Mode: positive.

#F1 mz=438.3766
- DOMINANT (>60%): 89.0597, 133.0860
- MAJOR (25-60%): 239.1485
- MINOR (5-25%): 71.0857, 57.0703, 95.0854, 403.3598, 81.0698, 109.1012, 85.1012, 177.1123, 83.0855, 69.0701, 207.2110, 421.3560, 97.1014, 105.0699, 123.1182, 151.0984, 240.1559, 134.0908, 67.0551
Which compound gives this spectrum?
C23H52NO6+; most likely C23H48O6 as [M+NH4]+. No structure assigned. A better scan would help confirm this. Retention 332 s.
Annotated peaks: m/z 239.1485 C10H23O6+; m/z 207.2110 C15H27+; m/z 109.1012 C8H13+; m/z 105.0699 C8H9+; m/z 97.1014 C7H13+; m/z 95.0854 C7H11+; m/z 85.1012 C6H13+; m/z 83.0855 C6H11+; m/z 81.0698 C6H9+; m/z 71.0857 C5H11+; m/z 69.0701 C5H9+; m/z 67.0551 C5H7+; m/z 57.0703 C4H9+
Ranked candidates for C23H48O6 [M+NH4]+: 2-[2-[2-[2-(2-tridecoxyethoxy)ethoxy]ethoxy]ethoxy]ethanol, CCCCCCCCCCCCCOCCOCCOCCOCCOCCO 0.30; none of these 0.70

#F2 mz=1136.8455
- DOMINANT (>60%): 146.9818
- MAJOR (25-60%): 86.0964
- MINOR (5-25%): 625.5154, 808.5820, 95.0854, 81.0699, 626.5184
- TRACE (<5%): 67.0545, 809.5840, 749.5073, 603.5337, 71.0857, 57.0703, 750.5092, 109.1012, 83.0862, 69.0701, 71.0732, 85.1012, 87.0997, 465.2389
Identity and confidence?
By mass alone: 95.0854 C7H11+, 86.0964 C5H12N+, 81.0699 C6H9+. No confident formula. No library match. Retention 333 s.

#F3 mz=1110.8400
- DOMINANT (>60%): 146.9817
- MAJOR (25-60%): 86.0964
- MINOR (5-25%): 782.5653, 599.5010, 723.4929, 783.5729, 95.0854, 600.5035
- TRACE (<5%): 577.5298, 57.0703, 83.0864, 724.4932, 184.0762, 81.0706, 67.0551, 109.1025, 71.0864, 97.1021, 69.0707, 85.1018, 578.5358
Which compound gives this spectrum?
By mass alone: 95.0854 C7H11+, 86.0964 C5H12N+. No confident formula. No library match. Retention 333 s.

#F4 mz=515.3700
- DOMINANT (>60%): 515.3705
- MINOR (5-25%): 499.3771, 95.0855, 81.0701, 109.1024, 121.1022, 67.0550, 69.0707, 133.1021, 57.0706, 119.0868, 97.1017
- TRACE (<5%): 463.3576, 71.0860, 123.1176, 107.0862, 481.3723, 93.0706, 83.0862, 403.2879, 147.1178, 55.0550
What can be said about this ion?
Tentative composition C32H51O5+. Retention 333 s.
Annotated peaks: m/z 515.3705 precursor; m/z 133.1021 C10H13+; m/z 123.1176 C9H15+; m/z 107.0862 C8H11+; m/z 97.1017 C7H13+; m/z 95.0855 C7H11+; m/z 93.0706 C7H9+; m/z 83.0862 C6H11+; m/z 81.0701 C6H9+; m/z 71.0860 C5H11+; m/z 69.0707 C5H9+; m/z 67.0550 C5H7+; m/z 57.0706 C4H9+; m/z 55.0550 C4H7+

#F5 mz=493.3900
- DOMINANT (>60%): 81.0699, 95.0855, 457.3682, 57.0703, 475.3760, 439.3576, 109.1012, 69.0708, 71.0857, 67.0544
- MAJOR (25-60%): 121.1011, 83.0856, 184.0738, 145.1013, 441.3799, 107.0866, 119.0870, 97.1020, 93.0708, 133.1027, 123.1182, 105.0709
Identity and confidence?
Precursor loses 2 H2O to 457.3682, 3 H2O to 439.3576. By mass alone: 145.1013 C11H13+, 121.1011 C9H13+, 109.1012 C8H13+, 97.1020 C7H13+, 95.0855 C7H11+, 93.0708 C7H9+, 83.0856 C6H11+, 81.0699 C6H9+, 71.0857 C5H11+, 69.0708 C5H9+, 67.0544 C5H7+, 57.0703 C4H9+. No confident formula. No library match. Retention 334 s.

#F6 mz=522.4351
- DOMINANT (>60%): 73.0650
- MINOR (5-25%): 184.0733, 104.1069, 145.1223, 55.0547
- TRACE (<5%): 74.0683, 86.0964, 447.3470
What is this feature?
Tentative composition C28H60NO7+. Another ion of the same compound would help confirm this. Retention 334 s.
Annotated peaks: m/z 184.0733 C9H12O4+•; m/z 145.1223 C8H17O2+; m/z 104.1069 C5H14NO+; m/z 73.0650 C4H9O+; m/z 55.0547 C4H7+

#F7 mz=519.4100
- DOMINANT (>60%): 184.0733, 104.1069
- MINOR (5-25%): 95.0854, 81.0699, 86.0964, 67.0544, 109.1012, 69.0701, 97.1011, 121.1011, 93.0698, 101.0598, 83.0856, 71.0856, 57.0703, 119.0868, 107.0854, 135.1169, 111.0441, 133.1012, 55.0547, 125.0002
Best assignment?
By mass alone: 135.1169 C10H15+, 133.1012 C10H13+, 121.1011 C9H13+, 109.1012 C8H13+, 107.0854 C8H11+, 104.1069 C5H14NO+, 97.1011 C7H13+, 95.0854 C7H11+, 93.0698 C7H9+, 86.0964 C5H12N+, 83.0856 C6H11+, 81.0699 C6H9+, 71.0856 C5H11+, 69.0701 C5H9+, 67.0544 C5H7+, 57.0703 C4H9+, 55.0547 C4H7+. Possible markers: 104.1069 (choline). No confident formula. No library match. Retention 334 s.

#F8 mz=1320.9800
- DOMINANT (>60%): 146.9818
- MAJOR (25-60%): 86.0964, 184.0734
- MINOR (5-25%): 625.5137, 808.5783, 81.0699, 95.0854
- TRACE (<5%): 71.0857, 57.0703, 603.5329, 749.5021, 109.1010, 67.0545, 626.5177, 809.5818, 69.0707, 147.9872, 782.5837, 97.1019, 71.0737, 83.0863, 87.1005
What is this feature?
By mass alone: 95.0854 C7H11+, 86.0964 C5H12N+, 81.0699 C6H9+. No confident formula. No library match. Retention 335 s.

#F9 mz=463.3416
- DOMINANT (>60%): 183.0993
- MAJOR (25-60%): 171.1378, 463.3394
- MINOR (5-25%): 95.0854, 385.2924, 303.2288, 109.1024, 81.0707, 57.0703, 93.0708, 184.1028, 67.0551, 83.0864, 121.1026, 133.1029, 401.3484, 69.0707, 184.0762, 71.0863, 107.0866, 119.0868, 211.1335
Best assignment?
Tentative composition C28H47O5+. Retention 335 s.

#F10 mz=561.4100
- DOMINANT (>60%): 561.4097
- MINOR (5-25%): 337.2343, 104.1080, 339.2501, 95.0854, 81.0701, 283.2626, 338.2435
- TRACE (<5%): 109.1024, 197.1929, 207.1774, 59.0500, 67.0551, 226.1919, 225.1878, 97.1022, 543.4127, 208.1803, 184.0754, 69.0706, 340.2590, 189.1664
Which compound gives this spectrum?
Tentative composition C32H58NaO6+. A better scan would help confirm this. Retention 336 s.
Annotated peaks: m/z 561.4097 precursor; m/z 339.2501 C18H36NaO4+; m/z 337.2343 C18H34NaO4+; m/z 283.2626 C18H35O2+; m/z 95.0854 C7H11+; m/z 81.0701 C6H9+; m/z 69.0706 C5H9+; m/z 67.0551 C5H7+; m/z 59.0500 C3H7O+

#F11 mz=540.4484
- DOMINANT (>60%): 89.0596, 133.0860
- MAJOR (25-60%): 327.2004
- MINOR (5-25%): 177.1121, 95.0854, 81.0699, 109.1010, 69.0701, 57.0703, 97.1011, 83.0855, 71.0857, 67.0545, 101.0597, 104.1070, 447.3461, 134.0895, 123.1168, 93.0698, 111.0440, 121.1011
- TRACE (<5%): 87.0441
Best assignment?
Tentative composition C28H62NO8+. Retention 337 s.
Annotated peaks: m/z 327.2004 C14H31O8+; m/z 123.1168 C9H15+; m/z 121.1011 C9H13+; m/z 111.0440 C6H7O2+; m/z 109.1010 C8H13+; m/z 101.0597 C5H9O2+; m/z 97.1011 C7H13+; m/z 95.0854 C7H11+; m/z 93.0698 C7H9+; m/z 87.0441 C4H7O2+; m/z 83.0855 C6H11+; m/z 81.0699 C6H9+; m/z 71.0857 C5H11+; m/z 69.0701 C5H9+; m/z 67.0545 C5H7+; m/z 57.0703 C4H9+
Ranked candidates for C28H58O8 [M+NH4]+: CCCCCCCCCCCCCCOCCOCCOCCOCCOCCOCCOCCO 0.44; none of these 0.56

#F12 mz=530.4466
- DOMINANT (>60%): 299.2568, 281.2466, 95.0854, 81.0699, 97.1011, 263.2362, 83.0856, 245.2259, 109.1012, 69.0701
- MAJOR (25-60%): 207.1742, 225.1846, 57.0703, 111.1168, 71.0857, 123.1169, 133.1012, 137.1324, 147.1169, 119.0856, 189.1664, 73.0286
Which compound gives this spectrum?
By mass alone: 147.1169 C11H15+, 137.1324 C10H17+, 133.1012 C10H13+, 123.1169 C9H15+, 119.0856 C9H11+, 111.1168 C8H15+, 109.1012 C8H13+, 97.1011 C7H13+, 95.0854 C7H11+, 83.0856 C6H11+, 81.0699 C6H9+, 73.0286 C3H5O2+, 71.0857 C5H11+, 69.0701 C5H9+, 57.0703 C4H9+. No confident formula. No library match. Retention 337 s.

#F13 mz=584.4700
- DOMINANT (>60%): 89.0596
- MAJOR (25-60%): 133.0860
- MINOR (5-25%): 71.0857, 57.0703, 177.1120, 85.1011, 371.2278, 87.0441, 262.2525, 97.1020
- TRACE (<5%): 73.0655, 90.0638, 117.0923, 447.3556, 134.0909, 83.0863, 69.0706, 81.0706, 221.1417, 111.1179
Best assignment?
Tentatively CCCCCCCCCCCCCCOCCOCCOCCOCCOCCOCCOCCOCCO or a related isomer (C30H62O9, [M+NH4]+). Class: Organooxygen compounds. Retention 337 s.
Annotated peaks: m/z 371.2278 C16H35O9+; m/z 262.2525 C18H32N+; m/z 177.1120 C8H17O4+; m/z 133.0860 C6H13O3+; m/z 97.1020 C7H13+; m/z 89.0596 C4H9O2+; m/z 87.0441 C4H7O2+; m/z 85.1011 C6H13+; m/z 83.0863 C6H11+; m/z 73.0655 C4H9O+; m/z 71.0857 C5H11+; m/z 57.0703 C4H9+
Ranked candidates for C30H62O9 [M+NH4]+: CCCCCCCCCCCCCCOCCOCCOCCOCCOCCOCCOCCOCCO 0.55; none of these 0.45

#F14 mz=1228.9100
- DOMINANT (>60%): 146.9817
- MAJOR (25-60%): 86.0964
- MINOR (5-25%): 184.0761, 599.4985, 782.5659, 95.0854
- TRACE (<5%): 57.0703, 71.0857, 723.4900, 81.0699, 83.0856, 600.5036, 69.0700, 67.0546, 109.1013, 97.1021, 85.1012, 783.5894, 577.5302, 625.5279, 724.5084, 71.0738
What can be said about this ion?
By mass alone: 95.0854 C7H11+, 86.0964 C5H12N+. No confident formula. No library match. Retention 338 s.

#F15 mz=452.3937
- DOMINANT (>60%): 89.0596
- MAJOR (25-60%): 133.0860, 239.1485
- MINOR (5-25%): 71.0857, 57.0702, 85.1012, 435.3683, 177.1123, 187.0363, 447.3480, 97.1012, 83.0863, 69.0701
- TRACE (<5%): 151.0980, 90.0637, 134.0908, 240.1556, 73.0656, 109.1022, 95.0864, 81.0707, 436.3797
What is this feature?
Tentatively CCCCCCCCCCCCCCOCCOCCOCCOCCOCCO or a related isomer (C24H50O6, [M+NH4]+). Retention 338 s.
Annotated peaks: m/z 435.3683 C24H51O6+ loss of NH3; m/z 239.1485 C10H23O6+; m/z 97.1012 C7H13+; m/z 85.1012 C6H13+; m/z 83.0863 C6H11+; m/z 71.0857 C5H11+; m/z 69.0701 C5H9+; m/z 57.0702 C4H9+
Ranked candidates for C24H50O6 [M+NH4]+: CCCCCCCCCCCCCCOCCOCCOCCOCCOCCO 0.54; none of these 0.46

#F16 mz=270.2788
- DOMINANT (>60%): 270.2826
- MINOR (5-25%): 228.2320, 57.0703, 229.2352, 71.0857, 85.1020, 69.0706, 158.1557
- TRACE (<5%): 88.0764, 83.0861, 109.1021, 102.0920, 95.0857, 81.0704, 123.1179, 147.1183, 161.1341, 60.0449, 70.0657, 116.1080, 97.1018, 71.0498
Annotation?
Precursor loses C3H6 to 228.2320. By mass alone: 102.0920 C5H12NO+, 97.1018 C7H13+, 88.0764 C4H10NO+, 85.1020 C6H13+, 83.0861 C6H11+, 71.0857 C5H11+, 71.0498 C4H7O+, 70.0657 C4H8N+, 69.0706 C5H9+, 60.0449 C2H6NO+, 57.0703 C4H9+. No confident formula. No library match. Retention 338 s.

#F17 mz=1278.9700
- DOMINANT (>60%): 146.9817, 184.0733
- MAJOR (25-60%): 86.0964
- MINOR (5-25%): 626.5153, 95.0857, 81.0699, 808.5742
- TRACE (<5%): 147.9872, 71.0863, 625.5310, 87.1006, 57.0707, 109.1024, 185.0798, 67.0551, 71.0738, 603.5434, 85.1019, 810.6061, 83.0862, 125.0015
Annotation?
By mass alone: 95.0857 C7H11+, 86.0964 C5H12N+, 81.0699 C6H9+. No confident formula. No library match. Retention 338 s.

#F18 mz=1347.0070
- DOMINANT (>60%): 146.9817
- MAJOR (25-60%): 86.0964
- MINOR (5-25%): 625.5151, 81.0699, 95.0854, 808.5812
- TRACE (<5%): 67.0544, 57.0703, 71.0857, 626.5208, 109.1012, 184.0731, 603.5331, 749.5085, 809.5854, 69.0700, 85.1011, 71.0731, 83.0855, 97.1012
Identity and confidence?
By mass alone: 95.0854 C7H11+, 86.0964 C5H12N+, 81.0699 C6H9+. No confident formula. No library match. Retention 339 s.

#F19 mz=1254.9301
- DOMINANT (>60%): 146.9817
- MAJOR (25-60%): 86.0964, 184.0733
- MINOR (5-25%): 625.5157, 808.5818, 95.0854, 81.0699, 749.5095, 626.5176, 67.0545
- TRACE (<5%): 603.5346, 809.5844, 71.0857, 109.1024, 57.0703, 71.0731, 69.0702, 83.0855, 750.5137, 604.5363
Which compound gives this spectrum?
By mass alone: 95.0854 C7H11+, 86.0964 C5H12N+, 81.0699 C6H9+, 67.0545 C5H7+. No confident formula. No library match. Retention 339 s.

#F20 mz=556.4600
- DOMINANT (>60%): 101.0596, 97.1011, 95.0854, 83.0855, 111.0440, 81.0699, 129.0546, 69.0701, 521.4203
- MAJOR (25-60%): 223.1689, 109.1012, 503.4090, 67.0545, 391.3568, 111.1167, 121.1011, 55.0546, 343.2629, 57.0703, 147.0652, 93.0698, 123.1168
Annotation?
C32H62NO6+; most likely C32H58O6 as [M+NH4]+. No structure assigned. Retention 339 s.
Annotated peaks: m/z 521.4203 C32H57O5+ loss of H2O + NH3; m/z 503.4090 C32H55O4+ loss of 2 H2O + NH3; m/z 391.3568 C26H47O2+; m/z 223.1689 C14H23O2+; m/z 147.0652 C6H11O4+; m/z 129.0546 C6H9O3+; m/z 123.1168 C9H15+; m/z 121.1011 C9H13+; m/z 111.1167 C8H15+; m/z 111.0440 C6H7O2+; m/z 109.1012 C8H13+; m/z 101.0596 C5H9O2+; m/z 97.1011 C7H13+; m/z 95.0854 C7H11+; m/z 93.0698 C7H9+; m/z 83.0855 C6H11+; m/z 81.0699 C6H9+; m/z 69.0701 C5H9+; m/z 67.0545 C5H7+; m/z 57.0703 C4H9+; m/z 55.0546 C4H7+

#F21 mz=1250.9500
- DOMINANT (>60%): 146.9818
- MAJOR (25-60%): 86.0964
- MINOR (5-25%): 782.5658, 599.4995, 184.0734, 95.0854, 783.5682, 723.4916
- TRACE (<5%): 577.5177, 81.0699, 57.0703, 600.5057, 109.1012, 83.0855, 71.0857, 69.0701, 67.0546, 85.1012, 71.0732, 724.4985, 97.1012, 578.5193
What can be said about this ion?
By mass alone: 95.0854 C7H11+, 86.0964 C5H12N+. No confident formula. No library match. Retention 340 s.

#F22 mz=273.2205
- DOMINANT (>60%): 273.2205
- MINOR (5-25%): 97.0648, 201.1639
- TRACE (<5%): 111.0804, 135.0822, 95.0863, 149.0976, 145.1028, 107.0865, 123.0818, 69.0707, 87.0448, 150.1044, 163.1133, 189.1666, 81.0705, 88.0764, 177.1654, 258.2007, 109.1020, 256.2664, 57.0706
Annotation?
Tentative composition C19H29O+. A better scan would help confirm this. Retention 340 s.
Annotated peaks: m/z 273.2205 precursor; m/z 201.1639 C15H21+ loss of C4H8O; m/z 150.1044 C10H14O+•; m/z 111.0804 C7H11O+; m/z 109.1020 C8H13+; m/z 97.0648 C6H9O+; m/z 95.0863 C7H11+; m/z 81.0705 C6H9+; m/z 69.0707 C5H9+; m/z 57.0706 C4H9+

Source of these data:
Source: Homo sapiens
Mass spectrometer: Q Exactive
Preparation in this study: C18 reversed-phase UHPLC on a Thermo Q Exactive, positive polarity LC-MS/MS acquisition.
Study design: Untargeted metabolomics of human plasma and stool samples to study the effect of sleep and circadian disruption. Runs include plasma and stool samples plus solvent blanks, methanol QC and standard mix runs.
Method: C18 RP-UHPLC, positive mode, Q Exactive
Material: blood plasma
Title: ONR HumanStudy
Tags: Sleep
